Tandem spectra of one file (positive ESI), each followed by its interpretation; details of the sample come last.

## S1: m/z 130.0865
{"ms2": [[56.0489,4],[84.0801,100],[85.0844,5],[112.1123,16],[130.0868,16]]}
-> Precursor loses CH2O2 to 84.0801. Tentatively Pipecolic acid, O=C(O)C1CCCCN1 (C6H11NO2, [M+H]+). Likely class: Carboxylic acids and derivatives. Estimated probability 0.61. It comes off at 1.1 min.
Candidates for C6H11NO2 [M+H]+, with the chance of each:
  61% Pipecolic acid, O=C(O)C1CCCCN1
  39% none of these

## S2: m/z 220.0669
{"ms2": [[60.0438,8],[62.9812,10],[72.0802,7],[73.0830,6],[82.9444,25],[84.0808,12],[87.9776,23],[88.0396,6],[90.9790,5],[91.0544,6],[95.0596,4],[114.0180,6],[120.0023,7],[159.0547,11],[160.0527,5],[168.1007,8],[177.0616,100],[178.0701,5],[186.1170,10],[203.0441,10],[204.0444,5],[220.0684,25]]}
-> Precursor loses HNCO to 177.0616. Small ions: 114.0180 C4H4NO3+, 72.0802 C4H10N+, 60.0438 C2H6NO+. No formula scored well. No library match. It comes off at 1.2 min.

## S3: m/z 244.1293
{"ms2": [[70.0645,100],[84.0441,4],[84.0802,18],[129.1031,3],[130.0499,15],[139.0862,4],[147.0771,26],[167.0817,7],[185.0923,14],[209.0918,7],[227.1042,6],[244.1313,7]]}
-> Likely Pro-Gln, NC(=O)CCC(NC(=O)C1CCCN1)C(=O)O or a close isomer (C10H17N3O4, [M+H]+). Likely class: Carboxylic acids and derivatives. Estimated probability 0.80. It comes off at 1.3 min.
Candidates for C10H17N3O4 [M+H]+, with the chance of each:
  80% Pro-Gln, NC(=O)CCC(NC(=O)C1CCCN1)C(=O)O
  20% none of these

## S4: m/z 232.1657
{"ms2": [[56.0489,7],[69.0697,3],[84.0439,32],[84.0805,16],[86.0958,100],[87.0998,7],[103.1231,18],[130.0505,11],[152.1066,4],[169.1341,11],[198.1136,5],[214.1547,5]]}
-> Precursor loses C5H7NO3 to 103.1231. Likely 2-amino-5-(5-aminopentylamino)-5-oxopentanoic acid, NCCCCCNC(=O)CCC(N)C(=O)O (C10H21N3O3, [M+H]+). Likely class: Carboxylic acids and derivatives. Estimated probability 0.74. It comes off at 1.2 min.
Candidates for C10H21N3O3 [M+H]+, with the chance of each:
  74% 2-amino-5-(5-aminopentylamino)-5-oxopentanoic acid, NCCCCCNC(=O)CCC(N)C(=O)O
  26% none of these

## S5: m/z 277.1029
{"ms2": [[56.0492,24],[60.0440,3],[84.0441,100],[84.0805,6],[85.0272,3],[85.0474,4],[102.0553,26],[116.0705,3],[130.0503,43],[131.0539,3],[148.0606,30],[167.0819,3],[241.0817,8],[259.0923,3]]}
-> Precursor loses C5H7NO3 to 148.0606. Tentatively Glu-glu, NC(CCC(=O)O)C(=O)NC(CCC(=O)O)C(=O)O or a related isomer (C10H16N2O7, [M+H]+). Likely class: Carboxylic acids and derivatives. Estimated probability 0.69. It comes off at 1.3 min.
Candidates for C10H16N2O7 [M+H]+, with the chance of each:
  69% Glu-glu, NC(CCC(=O)O)C(=O)NC(CCC(=O)O)C(=O)O
  7% .gamma.-Glutamyl-L-glutamic Acid, NC(CCC(=O)NC(CCC(=O)O)C(=O)O)C(=O)O
  24% none of these

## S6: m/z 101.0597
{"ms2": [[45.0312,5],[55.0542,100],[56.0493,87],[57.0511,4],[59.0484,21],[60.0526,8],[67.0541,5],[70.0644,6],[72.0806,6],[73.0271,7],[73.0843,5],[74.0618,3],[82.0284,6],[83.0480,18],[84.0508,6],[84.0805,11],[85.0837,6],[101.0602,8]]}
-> Precursor loses C2H2O to 59.0484, CH2O2 to 55.0542. Small ions: 59.0484 C3H7O+, 56.0493 C3H6N+, 55.0542 C4H7+. No formula scored well. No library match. It comes off at 1.3 min.

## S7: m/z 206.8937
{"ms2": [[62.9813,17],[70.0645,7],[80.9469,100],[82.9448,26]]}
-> Reads as inorganic or metal-containing ion. Estimated probability 0.80. It comes off at 1.2 min.

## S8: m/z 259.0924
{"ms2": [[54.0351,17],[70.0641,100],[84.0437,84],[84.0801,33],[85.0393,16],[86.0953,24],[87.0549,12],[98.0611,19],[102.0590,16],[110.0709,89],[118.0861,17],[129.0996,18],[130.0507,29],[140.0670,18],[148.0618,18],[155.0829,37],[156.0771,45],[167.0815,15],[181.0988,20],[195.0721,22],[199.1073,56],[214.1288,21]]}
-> Precursor loses C5H7NO3 to 130.0507. Composition C10H15N2O6+; not identified further. A better scan would help confirm this. It comes off at 1.3 min.

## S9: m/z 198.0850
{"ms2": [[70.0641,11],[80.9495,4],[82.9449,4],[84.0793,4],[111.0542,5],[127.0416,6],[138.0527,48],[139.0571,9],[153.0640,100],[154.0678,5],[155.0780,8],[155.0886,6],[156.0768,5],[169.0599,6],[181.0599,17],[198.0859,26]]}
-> Precursor loses NH3 to 181.0599, CH3NO to 153.0640. Likely Citrulline, NC(=O)NCCCC(N)C(=O)O (C6H13N3O3, [M+Na]+). Likely class: Carboxylic acids and derivatives. A better scan would help confirm this. Estimated probability 0.83. It comes off at 1.2 min.
Candidates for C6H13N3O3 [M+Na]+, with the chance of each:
  83% Citrulline, NC(=O)NCCCC(N)C(=O)O
  17% none of these

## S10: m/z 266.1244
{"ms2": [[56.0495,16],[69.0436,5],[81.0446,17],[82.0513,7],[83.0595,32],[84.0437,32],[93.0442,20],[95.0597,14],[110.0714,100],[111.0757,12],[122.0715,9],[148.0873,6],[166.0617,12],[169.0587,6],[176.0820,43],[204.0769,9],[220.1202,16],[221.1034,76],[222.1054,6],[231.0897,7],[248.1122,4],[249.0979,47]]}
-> Precursor loses NH3 to 249.0979, CH3NO to 221.1034, CH2O2 to 220.1202. Likely formula C11H15N5O3 ([M+H]+, ion C11H16N5O3+). Likely class: Carboxylic acids and derivatives. Estimated probability 0.85. It comes off at 1.3 min.
Candidates, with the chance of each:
  16% NC(=O)CCC1NC(=O)C(Cc2cnc[nH]2)NC1=O as [M+H]+ (in silico)
  6% NC(=O)C(Cc1cnc[nH]1)NC(=O)C1CCC(=O)N1 as [M+H]+
  3% glutaminylhistidine, NC(=O)CCC(N)C(=O)NC(Cc1cnc[nH]1)C(=O)O as [M+H-H2O]+
  75% none of these

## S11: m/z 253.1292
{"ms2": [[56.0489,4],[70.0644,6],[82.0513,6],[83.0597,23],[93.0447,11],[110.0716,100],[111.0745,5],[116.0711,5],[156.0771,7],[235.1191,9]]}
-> Tentatively Histidylproline, NC(Cc1c[nH]cn1)C(=O)N1CCCC1C(=O)O or a related isomer (C11H16N4O3, [M+H]+). Likely class: Carboxylic acids and derivatives. Estimated probability 0.64. It comes off at 1.3 min.
Candidates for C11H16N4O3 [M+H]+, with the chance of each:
  43% Histidylproline, NC(Cc1c[nH]cn1)C(=O)N1CCCC1C(=O)O
  3% Pro-His, O=C(O)C(Cc1cnc[nH]1)NC(=O)C1CCCN1
  54% none of these

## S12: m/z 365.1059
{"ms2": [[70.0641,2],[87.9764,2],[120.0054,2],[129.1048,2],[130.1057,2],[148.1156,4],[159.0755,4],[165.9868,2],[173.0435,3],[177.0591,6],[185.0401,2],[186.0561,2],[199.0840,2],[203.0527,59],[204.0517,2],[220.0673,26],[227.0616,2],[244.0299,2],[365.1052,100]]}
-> Precursor loses C6H10O5 to 203.0527. Likely formula C12H22O11 ([M+Na]+, ion C12H22NaO11+). Likely class: Organooxygen compounds. Estimated probability 0.74. It comes off at 1.2 min.

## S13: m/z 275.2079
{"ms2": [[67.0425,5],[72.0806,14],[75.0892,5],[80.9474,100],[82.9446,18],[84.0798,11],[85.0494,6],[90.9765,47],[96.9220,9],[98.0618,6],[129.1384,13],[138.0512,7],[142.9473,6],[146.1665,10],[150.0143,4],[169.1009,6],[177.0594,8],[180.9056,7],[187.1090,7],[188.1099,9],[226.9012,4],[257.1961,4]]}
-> Small ions: 129.1384 C7H17N2+, 72.0806 C4H10N+. No formula scored well. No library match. It comes off at 1.1 min.

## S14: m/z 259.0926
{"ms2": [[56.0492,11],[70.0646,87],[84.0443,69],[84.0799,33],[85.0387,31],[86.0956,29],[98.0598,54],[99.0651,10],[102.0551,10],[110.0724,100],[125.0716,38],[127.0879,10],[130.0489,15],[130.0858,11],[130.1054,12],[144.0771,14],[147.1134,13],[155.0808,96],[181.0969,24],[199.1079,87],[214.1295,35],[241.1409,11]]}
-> Tentative composition C10H15N2O6+. Estimated probability 0.77. It comes off at 1.3 min.

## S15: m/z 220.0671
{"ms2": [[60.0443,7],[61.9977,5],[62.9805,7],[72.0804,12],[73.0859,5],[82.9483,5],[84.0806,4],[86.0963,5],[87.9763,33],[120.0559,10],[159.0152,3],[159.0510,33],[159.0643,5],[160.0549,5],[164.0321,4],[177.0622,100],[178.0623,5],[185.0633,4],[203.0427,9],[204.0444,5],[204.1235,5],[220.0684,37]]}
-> Precursor loses HNCO to 177.0622. Small ions: 72.0804 C4H10N+. No formula scored well. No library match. It comes off at 1.2 min.

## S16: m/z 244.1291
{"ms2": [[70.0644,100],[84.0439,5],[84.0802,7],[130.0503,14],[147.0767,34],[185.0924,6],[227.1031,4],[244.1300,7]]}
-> Likely Pro-Gln, NC(=O)CCC(NC(=O)C1CCCN1)C(=O)O or a close isomer (C10H17N3O4, [M+H]+). Likely class: Carboxylic acids and derivatives. Estimated probability 0.83. It comes off at 1.3 min.
Candidates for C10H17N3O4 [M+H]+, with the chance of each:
  83% Pro-Gln, NC(=O)CCC(NC(=O)C1CCCN1)C(=O)O
  17% none of these

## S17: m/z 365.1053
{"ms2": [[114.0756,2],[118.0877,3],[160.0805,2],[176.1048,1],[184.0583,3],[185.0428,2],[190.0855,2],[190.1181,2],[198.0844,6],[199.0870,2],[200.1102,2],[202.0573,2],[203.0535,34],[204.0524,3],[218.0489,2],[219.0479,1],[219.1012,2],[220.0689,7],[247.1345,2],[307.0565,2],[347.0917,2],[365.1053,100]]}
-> Precursor loses C6H10O5 to 203.0535. Likely formula C12H22O11 ([M+Na]+, ion C12H22NaO11+). Likely class: Organooxygen compounds. Estimated probability 0.86. It comes off at 1.2 min.

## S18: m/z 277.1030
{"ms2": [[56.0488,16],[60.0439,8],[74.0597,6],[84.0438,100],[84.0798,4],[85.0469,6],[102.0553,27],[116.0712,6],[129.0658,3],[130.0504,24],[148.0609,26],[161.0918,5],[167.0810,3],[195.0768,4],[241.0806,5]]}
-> Precursor loses C5H7NO3 to 148.0609. Tentatively Glu-glu, NC(CCC(=O)O)C(=O)NC(CCC(=O)O)C(=O)O or a related isomer (C10H16N2O7, [M+H]+). Likely class: Carboxylic acids and derivatives. Estimated probability 0.68. It comes off at 1.3 min.
Candidates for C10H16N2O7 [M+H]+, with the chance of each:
  68% Glu-glu, NC(CCC(=O)O)C(=O)NC(CCC(=O)O)C(=O)O
  7% .gamma.-Glutamyl-L-glutamic Acid, NC(CCC(=O)NC(CCC(=O)O)C(=O)O)C(=O)O
  25% none of these

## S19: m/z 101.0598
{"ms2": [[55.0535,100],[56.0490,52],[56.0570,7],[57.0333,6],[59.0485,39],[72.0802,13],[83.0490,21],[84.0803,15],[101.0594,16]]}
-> Precursor loses H2O to 83.0490, C2H2O to 59.0485, CH2O2 to 55.0535. Small ions: 59.0485 C3H7O+, 56.0490 C3H6N+, 55.0535 C4H7+. No formula scored well. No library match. It comes off at 1.3 min.

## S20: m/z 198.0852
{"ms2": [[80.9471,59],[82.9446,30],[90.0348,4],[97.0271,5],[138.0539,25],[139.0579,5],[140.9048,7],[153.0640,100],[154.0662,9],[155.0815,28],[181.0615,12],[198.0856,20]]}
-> Precursor loses CH3NO to 153.0640. Composition C6H13N3NaO3+; not identified further. A better scan would help confirm this. It comes off at 1.2 min.

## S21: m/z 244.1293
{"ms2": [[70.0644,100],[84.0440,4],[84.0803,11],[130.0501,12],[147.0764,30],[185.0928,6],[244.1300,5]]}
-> Likely Pro-Gln, NC(=O)CCC(NC(=O)C1CCCN1)C(=O)O or a close isomer (C10H17N3O4, [M+H]+). Likely class: Carboxylic acids and derivatives. Estimated probability 0.82. It comes off at 1.3 min.
Candidates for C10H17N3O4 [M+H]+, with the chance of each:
  82% Pro-Gln, NC(=O)CCC(NC(=O)C1CCCN1)C(=O)O
  18% none of these

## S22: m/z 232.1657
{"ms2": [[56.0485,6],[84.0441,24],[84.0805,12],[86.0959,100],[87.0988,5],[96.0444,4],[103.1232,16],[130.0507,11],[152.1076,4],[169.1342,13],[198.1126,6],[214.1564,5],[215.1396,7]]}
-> Precursor loses C5H7NO3 to 103.1232. Likely 2-amino-5-(5-aminopentylamino)-5-oxopentanoic acid, NCCCCCNC(=O)CCC(N)C(=O)O (C10H21N3O3, [M+H]+). Likely class: Carboxylic acids and derivatives. Estimated probability 0.74. It comes off at 1.2 min.
Candidates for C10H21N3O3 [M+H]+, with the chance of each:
  74% 2-amino-5-(5-aminopentylamino)-5-oxopentanoic acid, NCCCCCNC(=O)CCC(N)C(=O)O
  26% none of these

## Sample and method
Sample origin: Pseudomonas aeruginosa
Acquired on: timsTOF Pro
This injection: material: bacterial cell pellet; medium: LB medium; time: grown to OD600 about 2; strain: isolate MHH17767; method: reversed-phase C18 LC-MS, ESI positive, timsTOF Pro; extract: methanol
Project: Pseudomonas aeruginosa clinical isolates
